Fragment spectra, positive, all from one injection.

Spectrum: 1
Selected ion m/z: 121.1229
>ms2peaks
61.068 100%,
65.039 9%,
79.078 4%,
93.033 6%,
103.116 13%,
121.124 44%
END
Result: Best ion formula, uncertain: C6H17O2+. Much of the strong signal is not assigned to this ion. RT 11.5 min.

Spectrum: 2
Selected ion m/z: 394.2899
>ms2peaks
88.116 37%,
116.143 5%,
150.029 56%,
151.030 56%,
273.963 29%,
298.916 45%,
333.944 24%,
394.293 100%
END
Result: By mass alone: 150.029 C6H4N3O2+, 116.143 C7H18N+. RT 11.7 min.

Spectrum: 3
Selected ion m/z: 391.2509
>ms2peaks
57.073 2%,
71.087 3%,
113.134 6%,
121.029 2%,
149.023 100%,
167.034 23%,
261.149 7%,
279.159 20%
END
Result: By mass alone: 113.134 C8H17+. Formula candidates: C20H39O5S+ (score 0.17, explains 65%). RT 17.5 min.

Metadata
Study design: Rats selectively bred for low (LCR) or high (HCR) running capacity were sampled at rest or after 10 minutes of exercise. Mitochondria isolated from gastrocnemius muscle were profiled by lipidomics-style LC-MS. The design compares exercise versus rest and the two lines.
Method: positive mode
Run type: pooled QC
Project: Metabolomics Workbench ST000671 - GNPS - LCR/HCR rat mitochondrial study
Keywords: Metabolomics Workbench, ST000671, MS analysis
Accession: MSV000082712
